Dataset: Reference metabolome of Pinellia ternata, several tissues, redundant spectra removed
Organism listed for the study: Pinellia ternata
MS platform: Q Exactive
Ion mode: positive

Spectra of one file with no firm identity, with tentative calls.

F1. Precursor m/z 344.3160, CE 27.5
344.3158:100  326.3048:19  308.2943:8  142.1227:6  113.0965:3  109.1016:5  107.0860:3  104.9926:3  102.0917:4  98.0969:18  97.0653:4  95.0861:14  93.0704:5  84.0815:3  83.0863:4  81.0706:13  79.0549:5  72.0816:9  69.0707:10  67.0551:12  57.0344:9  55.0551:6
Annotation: C20H42NO3+; most likely C20H41NO3 as [M+H]+. No structure assigned.
Fragment ions: 55.0551 = C4H7+; 57.0344 = C3H5O+; 67.0551 = C5H7+; 69.0707 = C5H9+; 72.0816 = C4H10N+; 79.0549 = C6H7+; 81.0706 = C6H9+; 83.0863 = C6H11+; 84.0815 = C5H10N+; 93.0704 = C7H9+; 95.0861 = C7H11+; 97.0653 = C6H9O+; 98.0969 = C6H12N+; 102.0917 = C5H12NO+; 107.0860 = C8H11+; 109.1016 = C8H13+; 113.0965 = C7H13O+; 142.1227 = C8H16NO+; 308.2943 = C20H38NO+; 326.3048 = C20H40NO2+; 344.3158 = C20H42NO3+ precursor

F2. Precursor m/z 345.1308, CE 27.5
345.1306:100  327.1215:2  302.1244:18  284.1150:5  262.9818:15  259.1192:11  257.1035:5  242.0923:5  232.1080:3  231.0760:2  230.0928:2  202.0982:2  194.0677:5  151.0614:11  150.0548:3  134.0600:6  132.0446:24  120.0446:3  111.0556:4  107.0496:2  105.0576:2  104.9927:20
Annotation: Candidate ion formulas, none certain: C15H17N6O4+ (score 0.56, explains 92%). If right, neutral C15H16N6O4, [M+H]+. Assuming C15H17N6O4+: main product ions: 327.1215 C15H15N6O3+, 302.1244 C14H16N5O3+, 284.1150 C14H14N5O2+, 259.1192 C13H15N4O2+, 257.1035 C13H13N4O2+, 242.0923 C13H12N3O2+, 232.1080 C12H14N3O2+, 231.0760 C12H11N2O3+, 230.0928 C12H12N3O2+, 202.0982 C11H12N3O+, 194.0677 C7H8N5O2+, 151.0614 C6H7N4O+, 150.0548 C8H8NO2+, 134.0600 C8H8NO+, 132.0446 C8H6NO+, 120.0446 C7H6NO+, 111.0556 C5H7N2O+, 107.0496 C7H7O+. Neutral losses: H2O to 327.1215, HNCO to 302.1244.

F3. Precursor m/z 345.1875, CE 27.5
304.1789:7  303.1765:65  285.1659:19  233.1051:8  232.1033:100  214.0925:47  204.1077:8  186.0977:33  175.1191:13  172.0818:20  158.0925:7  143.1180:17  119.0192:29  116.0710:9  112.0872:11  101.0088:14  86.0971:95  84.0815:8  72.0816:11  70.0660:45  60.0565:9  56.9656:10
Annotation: Neutral losses: C2H2O to 303.1765, C2H4O2 to 285.1659. Low-mass fragments fit 158.0925 C6H12N3O2+, 143.1180 C7H15N2O+, 116.0710 C5H10NO2+, 112.0872 C5H10N3+, 86.0971 C5H12N+.

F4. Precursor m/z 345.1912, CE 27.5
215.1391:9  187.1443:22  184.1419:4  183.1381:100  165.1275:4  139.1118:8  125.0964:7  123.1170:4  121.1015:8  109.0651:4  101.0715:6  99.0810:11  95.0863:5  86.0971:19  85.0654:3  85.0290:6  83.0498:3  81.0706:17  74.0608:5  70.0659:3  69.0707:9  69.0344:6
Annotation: Neutral losses: C6H10O5 to 183.1381. Low-mass fragments fit 139.1118 C9H15O+, 125.0964 C8H13O+, 121.1015 C9H13+, 101.0715 C4H9N2O+, 99.0810 C6H11O+, 85.0290 C4H5O2+.

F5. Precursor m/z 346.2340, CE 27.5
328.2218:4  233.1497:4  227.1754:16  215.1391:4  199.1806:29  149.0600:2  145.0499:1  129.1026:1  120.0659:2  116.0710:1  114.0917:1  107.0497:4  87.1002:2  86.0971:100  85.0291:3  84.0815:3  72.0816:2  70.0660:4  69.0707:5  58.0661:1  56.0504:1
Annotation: [M+H]+ of C16H31N3O5; a weak lead is Leu-Leu-Thr, CC(C)CC(N)C(=O)NC(CC(C)C)C(=O)NC(C(=O)O)C(C)O or something close to it.
Fragment ions: 69.0707 = C5H9+; 86.0971 = C5H12N+; 199.1806 = C11H23N2O+; 227.1754 = C12H23N2O2+; 233.1497 = C10H21N2O4+

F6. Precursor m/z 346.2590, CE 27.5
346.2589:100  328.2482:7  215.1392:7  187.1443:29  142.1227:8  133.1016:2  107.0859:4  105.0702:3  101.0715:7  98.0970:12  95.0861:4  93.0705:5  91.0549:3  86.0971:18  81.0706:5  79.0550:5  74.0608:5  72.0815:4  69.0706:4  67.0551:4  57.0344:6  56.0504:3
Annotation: Ion formula probably C18H36NO5+.
Fragment ions: 56.0504 = C3H6N+; 57.0344 = C3H5O+; 67.0551 = C5H7+; 69.0706 = C5H9+; 72.0815 = C4H10N+; 74.0608 = C3H8NO+; 79.0550 = C6H7+; 81.0706 = C6H9+; 86.0971 = C5H12N+; 91.0549 = C7H7+; 93.0705 = C7H9+; 95.0861 = C7H11+; 98.0970 = C6H12N+; 105.0702 = C8H9+; 107.0859 = C8H11+; 133.1016 = C10H13+; 142.1227 = C8H16NO+; 328.2482 = C18H34NO4+; 346.2589 = C18H36NO5+ precursor

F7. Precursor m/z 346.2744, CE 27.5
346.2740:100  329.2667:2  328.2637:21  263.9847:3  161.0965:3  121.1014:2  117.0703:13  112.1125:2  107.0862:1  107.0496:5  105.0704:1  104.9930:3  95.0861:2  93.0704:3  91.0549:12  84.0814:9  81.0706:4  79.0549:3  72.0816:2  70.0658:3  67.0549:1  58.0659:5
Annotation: C22H36NO2+; most likely C22H35NO2 as [M+H]+. No structure assigned.
Fragment ions: 58.0659 = C3H8N+; 67.0549 = C5H7+; 70.0658 = C4H8N+; 72.0816 = C4H10N+; 79.0549 = C6H7+; 81.0706 = C6H9+; 84.0814 = C5H10N+; 91.0549 = C7H7+; 93.0704 = C7H9+; 95.0861 = C7H11+; 105.0704 = C8H9+; 107.0496 = C7H7O+; 107.0862 = C8H11+; 112.1125 = C7H14N+; 117.0703 = C9H9+; 121.1014 = C9H13+; 161.0965 = C11H13O+; 328.2637 = C22H34NO+; 346.2740 = C22H36NO2+ precursor

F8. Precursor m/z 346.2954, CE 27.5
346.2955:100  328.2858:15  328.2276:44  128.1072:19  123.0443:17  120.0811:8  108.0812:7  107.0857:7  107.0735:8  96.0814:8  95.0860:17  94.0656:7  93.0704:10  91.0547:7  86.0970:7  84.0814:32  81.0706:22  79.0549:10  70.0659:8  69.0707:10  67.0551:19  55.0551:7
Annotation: Ion formula probably C19H40NO4+.
Fragment ions: 55.0551 = C4H7+; 67.0551 = C5H7+; 69.0707 = C5H9+; 79.0549 = C6H7+; 81.0706 = C6H9+; 91.0547 = C7H7+; 93.0704 = C7H9+; 95.0860 = C7H11+; 107.0857 = C8H11+; 123.0443 = C7H7O2+; 328.2858 = C19H38NO3+; 346.2955 = C19H40NO4+ precursor

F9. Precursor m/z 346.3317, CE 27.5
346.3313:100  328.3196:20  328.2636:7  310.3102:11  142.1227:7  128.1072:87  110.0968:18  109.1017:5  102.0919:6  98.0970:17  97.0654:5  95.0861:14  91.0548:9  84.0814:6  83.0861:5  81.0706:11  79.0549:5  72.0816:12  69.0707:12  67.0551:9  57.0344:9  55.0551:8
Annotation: Ion formula probably C20H44NO3+.
Fragment ions: 55.0551 = C4H7+; 57.0344 = C3H5O+; 67.0551 = C5H7+; 69.0707 = C5H9+; 72.0816 = C4H10N+; 79.0549 = C6H7+; 81.0706 = C6H9+; 83.0861 = C6H11+; 84.0814 = C5H10N+; 91.0548 = C7H7+; 95.0861 = C7H11+; 97.0654 = C6H9O+; 98.0970 = C6H12N+; 102.0919 = C5H12NO+; 109.1017 = C8H13+; 110.0968 = C7H12N+; 128.1072 = C7H14NO+; 142.1227 = C8H16NO+; 310.3102 = C20H40NO+; 346.3313 = C20H44NO3+ precursor

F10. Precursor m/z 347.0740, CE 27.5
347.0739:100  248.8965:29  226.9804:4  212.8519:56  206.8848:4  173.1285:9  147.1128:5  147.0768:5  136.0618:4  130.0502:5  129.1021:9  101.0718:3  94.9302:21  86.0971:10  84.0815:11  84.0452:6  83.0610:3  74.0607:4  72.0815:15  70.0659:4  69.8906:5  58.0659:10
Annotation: Low-mass fragments fit 147.1128 C6H15N2O2+, 147.0768 C5H11N2O3+, 136.0618 C5H6N5+, 130.0502 C5H8NO3+, 129.1021 C6H13N2O+, 83.0610 C4H7N2+, 74.0607 C3H8NO+.

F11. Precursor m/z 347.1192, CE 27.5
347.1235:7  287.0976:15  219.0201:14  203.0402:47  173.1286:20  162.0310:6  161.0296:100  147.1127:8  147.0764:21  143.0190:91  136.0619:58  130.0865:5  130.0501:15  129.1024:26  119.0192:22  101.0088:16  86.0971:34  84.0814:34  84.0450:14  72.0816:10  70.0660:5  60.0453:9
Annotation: Neutral losses: C2H4O2 to 287.0976. Low-mass fragments fit 147.1127 C6H15N2O2+, 147.0764 C5H11N2O3+, 136.0619 C5H6N5+, 130.0865 C6H12NO2+, 130.0501 C5H8NO3+, 129.1024 C6H13N2O+, 84.0450 C4H6NO+.

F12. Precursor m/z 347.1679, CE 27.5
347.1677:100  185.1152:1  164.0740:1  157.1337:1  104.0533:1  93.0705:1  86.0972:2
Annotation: Neutral losses: C6H10O5 to 185.1152. Low-mass fragments fit 157.1337 C8H17N2O+, 93.0705 C7H9+.

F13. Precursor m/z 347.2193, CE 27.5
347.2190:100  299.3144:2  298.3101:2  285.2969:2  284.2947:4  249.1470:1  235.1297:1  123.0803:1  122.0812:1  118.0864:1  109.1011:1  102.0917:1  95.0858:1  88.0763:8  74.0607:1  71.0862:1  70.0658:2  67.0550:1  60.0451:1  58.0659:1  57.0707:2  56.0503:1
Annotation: Low-mass fragments fit 123.0803 C8H11O+, 122.0812 C4H12NO3+, 118.0864 C5H12NO2+, 109.1011 C8H13+, 102.0917 C5H12NO+, 95.0858 C7H11+, 88.0763 C4H10NO+, 74.0607 C3H8NO+, 70.0658 C4H8N+.

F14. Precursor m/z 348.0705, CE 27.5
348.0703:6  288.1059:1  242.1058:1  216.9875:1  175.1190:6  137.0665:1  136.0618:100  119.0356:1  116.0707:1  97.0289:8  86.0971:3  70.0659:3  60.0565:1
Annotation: Likely adenosine 5'-monophosphate, Nc1ncnc2c1ncn2C1OC(COP(=O)(O)O)C(O)C1O (C10H14N5O7P, [M+H]+).
Fragment ions: 97.0289 = C5H5O2+; 136.0618 = C5H6N5+ protonated adenine; 348.0703 = C10H15N5O7P+ precursor
Possible structures for C10H14N5O7P [M+H]+ (probability): adenosine 5'-monophosphate, Nc1ncnc2c1ncn2C1OC(COP(=O)(O)O)C(O)C1O (0.78); 2'-Adenylic acid, Nc1ncnc2c1ncn2C1OC(CO)C(O)C1OP(=O)(O)O (0.05); 3'-AMP, Nc1ncnc2c1ncn2C1OC(CO)C(OP(=O)(O)O)C1O (0.04); 7-(5-O-phosphono-ribofuranosyl)-7H-purin-2-amine, N=c1nc2ncn(C3OC(COP(=O)(O)O)C(O)C3O)c2c[nH]1 (0.03); not listed (0.10)

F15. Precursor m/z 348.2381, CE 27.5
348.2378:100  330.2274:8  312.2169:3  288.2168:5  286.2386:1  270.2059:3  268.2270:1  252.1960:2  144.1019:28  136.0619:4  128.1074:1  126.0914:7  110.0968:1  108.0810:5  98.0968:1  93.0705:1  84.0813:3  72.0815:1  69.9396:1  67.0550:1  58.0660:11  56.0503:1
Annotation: C17H34NO6+; most likely C17H33NO6 as [M+H]+. No structure assigned.
Fragment ions: 58.0660 = C3H8N+; 84.0813 = C5H10N+; 108.0810 = C7H10N+; 110.0968 = C7H12N+; 126.0914 = C7H12NO+; 144.1019 = C7H14NO2+; 252.1960 = C15H26NO2+; 270.2059 = C15H28NO3+; 288.2168 = C15H30NO4+; 312.2169 = C17H30NO4+; 330.2274 = C17H32NO5+; 348.2378 = C17H34NO6+ precursor

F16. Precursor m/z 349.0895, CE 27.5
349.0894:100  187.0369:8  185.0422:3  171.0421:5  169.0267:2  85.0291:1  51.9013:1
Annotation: C15H18NaO8+; most likely C15H18O8 as [M+Na]+. No structure assigned.
Fragment ions: 85.0291 = C4H5O2+; 169.0267 = C9H6NaO2+; 171.0421 = C9H8NaO2+; 185.0422 = C6H10NaO5+; 187.0369 = C9H8NaO3+; 349.0894 = C15H18NaO8+ precursor
Possible structures for C15H18O8 [M+Na]+ (probability): Coumaroyl Hexoside, O=C(C=Cc1ccc(O)cc1)OC1OC(CO)C(O)C(O)C1O (0.20); O=C(C=Cc1ccccc1O)OC1OC(CO)C(O)C(O)C1O (0.04); O=C(O)C=Cc1ccccc1OC1OC(CO)C(O)C(O)C1O (0.04); not listed (0.72)

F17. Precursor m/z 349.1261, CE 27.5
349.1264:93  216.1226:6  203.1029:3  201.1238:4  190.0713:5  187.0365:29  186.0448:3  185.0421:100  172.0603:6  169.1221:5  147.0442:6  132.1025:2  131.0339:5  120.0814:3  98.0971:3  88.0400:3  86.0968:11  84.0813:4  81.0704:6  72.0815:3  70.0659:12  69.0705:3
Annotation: Low-mass fragments fit 169.1221 C10H17O2+, 131.0339 C5H7O4+, 86.0968 C5H12N+, 81.0704 C6H9+.

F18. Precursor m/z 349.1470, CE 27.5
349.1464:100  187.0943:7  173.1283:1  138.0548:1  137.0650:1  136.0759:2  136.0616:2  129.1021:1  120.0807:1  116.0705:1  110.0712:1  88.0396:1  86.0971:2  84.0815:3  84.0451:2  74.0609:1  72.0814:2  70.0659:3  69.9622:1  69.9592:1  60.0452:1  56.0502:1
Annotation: Neutral losses: C6H10O5 to 187.0943. Low-mass fragments fit 173.1283 C8H17N2O2+, 138.0548 C7H8NO2+, 136.0759 C8H10NO+, 136.0616 C5H6N5+, 129.1021 C6H13N2O+, 120.0807 C8H10N+, 116.0705 C5H10NO2+, 110.0712 C5H8N3+, 88.0396 C3H6NO2+, 86.0971 C5H12N+, 84.0451 C4H6NO+, 72.0814 C4H10N+.

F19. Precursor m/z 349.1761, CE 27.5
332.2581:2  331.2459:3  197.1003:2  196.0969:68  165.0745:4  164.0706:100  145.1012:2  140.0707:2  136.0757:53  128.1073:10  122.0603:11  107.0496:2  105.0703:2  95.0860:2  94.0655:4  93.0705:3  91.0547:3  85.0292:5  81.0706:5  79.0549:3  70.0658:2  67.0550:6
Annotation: Ion formula probably C18H25N2O5+.
Fragment ions: 67.0550 = C5H7+; 81.0706 = C6H9+; 85.0292 = C4H5O2+; 94.0655 = C6H8N+; 122.0603 = C7H8NO+; 128.1073 = C7H14NO+; 136.0757 = C8H10NO+; 164.0706 = C9H10NO2+; 196.0969 = C10H14NO3+

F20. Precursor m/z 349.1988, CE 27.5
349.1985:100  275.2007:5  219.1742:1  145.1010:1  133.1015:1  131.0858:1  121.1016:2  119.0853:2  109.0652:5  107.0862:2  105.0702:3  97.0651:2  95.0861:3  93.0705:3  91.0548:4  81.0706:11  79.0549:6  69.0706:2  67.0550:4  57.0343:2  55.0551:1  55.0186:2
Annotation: Ion formula probably C18H30NaO5+.
Fragment ions: 55.0186 = C3H3O+; 55.0551 = C4H7+; 57.0343 = C3H5O+; 67.0550 = C5H7+; 69.0706 = C5H9+; 79.0549 = C6H7+; 81.0706 = C6H9+; 91.0548 = C7H7+; 93.0705 = C7H9+; 95.0861 = C7H11+; 97.0651 = C6H9O+; 105.0702 = C8H9+; 107.0862 = C8H11+; 109.0652 = C7H9O+; 119.0853 = C9H11+; 121.1016 = C9H13+; 131.0858 = C10H11+; 133.1015 = C10H13+; 145.1010 = C11H13+; 219.1742 = C15H23O+; 275.2007 = C18H27O2+; 349.1985 = C18H30NaO5+ precursor

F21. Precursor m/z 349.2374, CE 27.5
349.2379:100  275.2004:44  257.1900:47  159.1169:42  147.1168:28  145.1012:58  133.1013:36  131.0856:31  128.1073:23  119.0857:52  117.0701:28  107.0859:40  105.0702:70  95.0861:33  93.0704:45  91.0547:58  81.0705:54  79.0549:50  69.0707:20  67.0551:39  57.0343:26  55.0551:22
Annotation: Low-mass fragments fit 159.1169 C12H15+, 147.1168 C11H15+, 145.1012 C11H13+, 133.1013 C10H13+, 131.0856 C10H11+, 128.1073 C7H14NO+, 119.0857 C9H11+, 117.0701 C9H9+, 107.0859 C8H11+, 105.0702 C8H9+, 95.0861 C7H11+, 93.0704 C7H9+, 91.0547 C7H7+.

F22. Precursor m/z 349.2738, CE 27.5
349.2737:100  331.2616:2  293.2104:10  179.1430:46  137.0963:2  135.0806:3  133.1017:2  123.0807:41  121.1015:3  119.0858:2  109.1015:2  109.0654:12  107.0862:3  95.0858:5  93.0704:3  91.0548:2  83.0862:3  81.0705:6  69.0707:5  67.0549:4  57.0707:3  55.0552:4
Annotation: [M+H]+ of C22H36O3; a weak lead is 12,15-Epoxy-13,14-dimethyleicosa-10,12,14-trienoic acid, CCCCCc1oc(C=CCCCCCCCCC(=O)O)c(C)c1C or something close to it. Likely class: Fatty Acyls.
Fragment ions: 55.0552 = C4H7+; 57.0707 = C4H9+; 67.0549 = C5H7+; 69.0707 = C5H9+; 81.0705 = C6H9+; 83.0862 = C6H11+; 91.0548 = C7H7+; 93.0704 = C7H9+; 95.0858 = C7H11+; 107.0862 = C8H11+; 109.0654 = C7H9O+; 109.1015 = C8H13+; 119.0858 = C9H11+; 121.1015 = C9H13+; 123.0807 = C8H11O+; 133.1017 = C10H13+; 135.0806 = C9H11O+; 137.0963 = C9H13O+; 179.1430 = C12H19O+; 349.2737 = C22H37O3+ precursor
Possible structures for C22H36O3 [M+H]+ (probability): 12,15-Epoxy-13,14-dimethyleicosa-10,12,14-trienoic acid, CCCCCc1oc(C=CCCCCCCCCC(=O)O)c(C)c1C (0.55); not listed (0.45)
